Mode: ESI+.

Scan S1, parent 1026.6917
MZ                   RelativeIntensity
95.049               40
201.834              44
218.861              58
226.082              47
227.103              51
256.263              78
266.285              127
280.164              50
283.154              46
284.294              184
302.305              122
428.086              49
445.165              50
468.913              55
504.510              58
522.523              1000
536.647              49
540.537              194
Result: Ion formula probably C52H100NO18+. Much of the strong signal is not assigned to this ion. RT 48.4 min.

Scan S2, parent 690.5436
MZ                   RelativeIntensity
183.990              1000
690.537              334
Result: Ion formula probably C38H77NO7P+. This scan alone may not settle the call. Much of the strong signal is not assigned to this ion. RT 48.5 min.

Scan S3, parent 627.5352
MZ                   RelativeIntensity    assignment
91.054               108                  C7H7+
93.070               73                   C7H9+
95.086               194                  C7H11+
97.102               70                   C7H13+
105.070              89                   C8H9+
109.101              120                  C8H13+
119.085              143                  C9H11+
121.101              59                   C9H13+
123.117              86                   C9H15+
133.101              101                  C10H13+
147.117              67                   C11H15+
203.179              198                  C15H23+
264.268              75
265.272              85
267.268              66                   C18H35O+
341.305              1000                 C21H41O3+
395.315              77                   C24H43O4+
627.534              752                  C41H71O4+ (precursor)
Result: Ion formula probably C41H71O4+. RT 48.7 min.

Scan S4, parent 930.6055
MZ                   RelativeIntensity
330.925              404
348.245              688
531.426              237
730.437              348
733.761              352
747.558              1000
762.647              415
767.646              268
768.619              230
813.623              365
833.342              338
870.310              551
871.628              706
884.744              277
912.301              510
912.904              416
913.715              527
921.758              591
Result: Ion formula probably C49H89NO13P+. Another ion of the same compound would help confirm this. RT 48.8 min.

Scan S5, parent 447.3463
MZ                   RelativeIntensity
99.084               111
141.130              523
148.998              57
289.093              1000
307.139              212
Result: Ion formula probably C28H47O4+. This scan alone may not settle the call. Much of the strong signal is not assigned to this ion. RT 49.0 min.

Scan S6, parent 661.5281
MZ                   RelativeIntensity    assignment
93.070               41                   C7H9+
95.086               77                   C7H11+
97.101               51                   C7H13+
107.086              37
109.101              45                   C8H13+
111.117              26
121.101              90                   C9H13+
135.117              65                   C10H15+
184.073              27
256.264              51                   C16H34NO+
264.268              1000                 C18H34N+
280.263              403                  C18H34NO+
502.498              968                  C34H64NO+
520.508              177                  C34H66NO2+
Result: Likely the lipid PE-Cer 34:1;O2 (C36H73N2O6P, [M+H]+). RT 49.2 min.

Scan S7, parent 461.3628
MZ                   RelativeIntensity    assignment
120.966              26
121.128              20
149.023              1000                 C8H5O3+
341.305              54                   C21H41O3+
347.305              22
411.250              21
443.252              21
Result: Likely formula C29H48O4 ([M+H]+, ion C29H49O4+). This scan alone may not settle the call. RT 49.2 min.
Possible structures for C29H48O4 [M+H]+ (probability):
  1-O-decyl 2-O-undecyl benzene-1,2-dicarboxylate, CCCCCCCCCCCOC(=O)c1ccccc1C(=O)OCCCCCCCCCC, p=12%
  2-henicosoxycarbonylbenzoic acid, CCCCCCCCCCCCCCCCCCCCCOC(=O)c1ccccc1C(=O)O, p=4%
  1-O-octyl 2-O-tridecyl benzene-1,2-dicarboxylate, CCCCCCCCCCCCCOC(=O)c1ccccc1C(=O)OCCCCCCCC, p=3%
  something else, p=81%

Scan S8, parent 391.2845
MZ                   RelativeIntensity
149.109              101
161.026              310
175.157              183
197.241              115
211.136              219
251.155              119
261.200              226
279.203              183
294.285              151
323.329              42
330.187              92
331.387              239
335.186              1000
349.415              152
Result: Ion formula probably C24H39O4+. This scan alone may not settle the call. RT 49.2 min.

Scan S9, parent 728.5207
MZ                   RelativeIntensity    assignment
146.982              1000                 C2H5NaO4P+
184.073              350
441.238              30
523.471              452
543.494              42
544.496              125
545.453              820                  C33H62NaO4+
667.484              29
668.489              159
669.443              649
728.517              426                  C38H76NNaO8P+ (precursor)
Result: Likely formula C38H76NO8P ([M+Na]+, ion C38H76NNaO8P+). Likely class: Glycerophospholipids. RT 49.4 min.

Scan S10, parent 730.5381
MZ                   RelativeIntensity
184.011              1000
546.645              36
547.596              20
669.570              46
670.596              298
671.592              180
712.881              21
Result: Ion formula probably C40H77NO8P+. This scan alone may not settle the call. RT 49.4 min.

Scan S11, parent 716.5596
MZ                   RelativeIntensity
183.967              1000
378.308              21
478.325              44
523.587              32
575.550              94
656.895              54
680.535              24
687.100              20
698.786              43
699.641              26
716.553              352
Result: Ion formula probably C40H79NO7P+. This scan alone may not settle the call. Much of the strong signal is not assigned to this ion. RT 49.5 min.

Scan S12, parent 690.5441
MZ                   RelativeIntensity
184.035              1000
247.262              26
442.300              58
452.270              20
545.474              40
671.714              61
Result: Ion formula C38H77NO7P+; adduct and structure open. This scan alone may not settle the call. RT 49.6 min.

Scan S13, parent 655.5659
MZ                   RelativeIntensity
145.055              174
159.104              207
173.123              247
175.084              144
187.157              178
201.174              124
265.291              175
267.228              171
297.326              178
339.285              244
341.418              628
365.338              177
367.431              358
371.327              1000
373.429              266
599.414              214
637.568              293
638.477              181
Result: Ion formula probably C43H75O4+. RT 49.6 min.

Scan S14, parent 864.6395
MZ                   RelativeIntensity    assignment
522.624              47
540.570              1000                 C35H74NO2+
604.760              48
657.485              22
665.563              26
679.581              74
702.467              118
777.635              41
782.854              35
804.712              55
805.573              63
846.628              124                  C46H88NO12+ (loss of H2O)
Result: A weak lead: Hex2Cer 34:0;O2, C46H89NO13, [M+H]+. This scan alone may not settle the call. RT 49.7 min.

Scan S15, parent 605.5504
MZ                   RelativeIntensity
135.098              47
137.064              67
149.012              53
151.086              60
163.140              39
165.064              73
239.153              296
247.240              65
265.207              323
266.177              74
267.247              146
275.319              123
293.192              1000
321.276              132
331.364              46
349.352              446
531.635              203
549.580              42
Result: Ion formula C39H73O4+; adduct and structure open. This scan alone may not settle the call. RT 49.7 min.

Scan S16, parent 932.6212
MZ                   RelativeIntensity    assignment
286.932              1000                 C4H2NO12P+•
618.690              72                   C43H88N+
627.187              94
636.533              87                   C35H75NO6P+
669.550              126                  C46H71NO2+•
672.758              158
677.484              74
764.804              79
771.499              74                   C38H76O13P+
777.549              60
813.640              70                   C47H90O8P+
858.613              91
870.536              90
873.793              71
889.624              94
896.619              81
914.849              213
915.743              293
Result: Ion formula probably C49H91NO13P+. This scan alone may not settle the call. RT 49.8 min.

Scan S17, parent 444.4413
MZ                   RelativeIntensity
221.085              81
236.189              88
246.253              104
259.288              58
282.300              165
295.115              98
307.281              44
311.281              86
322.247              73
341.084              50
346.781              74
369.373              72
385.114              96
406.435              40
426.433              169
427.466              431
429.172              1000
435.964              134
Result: Ion formula probably C27H58NO3+. Much of the strong signal is not assigned to this ion. RT 49.8 min.

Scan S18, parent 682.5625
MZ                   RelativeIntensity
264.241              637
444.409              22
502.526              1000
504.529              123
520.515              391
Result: Reads as inorganic or metal-containing ion. RT 49.9 min.

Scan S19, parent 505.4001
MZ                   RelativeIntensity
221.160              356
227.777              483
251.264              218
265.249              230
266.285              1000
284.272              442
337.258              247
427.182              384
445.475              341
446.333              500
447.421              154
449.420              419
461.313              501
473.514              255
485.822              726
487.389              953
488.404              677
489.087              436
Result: Ion formula probably C30H53N2O4+. RT 49.9 min.

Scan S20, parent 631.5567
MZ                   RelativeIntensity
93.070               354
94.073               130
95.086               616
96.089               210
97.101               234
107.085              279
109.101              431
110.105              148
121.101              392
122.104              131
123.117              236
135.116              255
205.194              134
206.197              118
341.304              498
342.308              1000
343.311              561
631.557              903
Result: Small ions: 135.116 C10H15+, 123.117 C9H15+, 121.101 C9H13+, 109.101 C8H13+, 107.085 C8H11+, 97.101 C7H13+, 95.086 C7H11+, 93.070 C7H9+. RT 49.9 min.

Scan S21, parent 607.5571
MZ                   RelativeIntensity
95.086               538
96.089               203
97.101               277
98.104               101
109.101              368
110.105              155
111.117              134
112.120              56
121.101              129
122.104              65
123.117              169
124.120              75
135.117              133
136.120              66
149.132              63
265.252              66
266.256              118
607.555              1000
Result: Small ions: 149.132 C11H17+, 135.117 C10H15+, 123.117 C9H15+, 121.101 C9H13+, 111.117 C8H15+, 109.101 C8H13+, 97.101 C7H13+, 95.086 C7H11+. RT 50.0 min.

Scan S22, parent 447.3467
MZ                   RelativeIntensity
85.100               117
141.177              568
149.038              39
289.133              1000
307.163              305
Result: Likely formula C28H46O4 ([M+H]+, ion C28H47O4+). Much of the strong signal is not assigned to this ion. RT 50.1 min.

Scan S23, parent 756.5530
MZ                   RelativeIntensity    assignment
184.028              1000                 C8H9O3P+•
572.623              37
573.549              35
695.560              27
696.593              292
697.548              240
Result: Ion formula probably C42H79NO8P+. RT 50.1 min.

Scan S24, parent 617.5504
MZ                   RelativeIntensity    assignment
95.086               569                  C7H11+
97.065               91                   C6H9O+
97.101               210                  C7H13+
107.086              92                   C8H11+
109.101              425                  C8H13+
111.117              105                  C8H15+
121.101              151                  C9H13+
123.117              229                  C9H15+
133.101              77                   C10H13+
135.117              76                   C10H15+
137.133              100                  C10H17+
161.132              119                  C12H17+
175.148              77                   C13H19+
259.241              84                   C19H31+
267.268              80                   C18H35O+
341.305              1000                 C21H41O3+
395.315              128                  C24H43O4+
617.549              604                  C40H73O4+ (precursor)
Result: Ion formula probably C40H73O4+. RT 50.1 min.

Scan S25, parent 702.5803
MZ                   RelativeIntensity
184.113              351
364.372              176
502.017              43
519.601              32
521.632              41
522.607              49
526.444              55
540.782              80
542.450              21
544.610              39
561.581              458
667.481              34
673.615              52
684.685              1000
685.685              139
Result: Ion formula probably C40H81NO6P+. This scan alone may not settle the call. Much of the strong signal is not assigned to this ion. RT 50.2 min.

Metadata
Organism: Homo sapiens
Instrument: LTQ Orbitrap Velos
Run details: strain: Calu-3; method: lipidomics LC-MS/MS, positive mode, C18 column, LTQ Orbitrap Velos; extract: MPLEx chloroform/methanol, organic phase (lipids); material: cultured lung cells, lipid extract; time: 36 h; treatment: mock infection
Data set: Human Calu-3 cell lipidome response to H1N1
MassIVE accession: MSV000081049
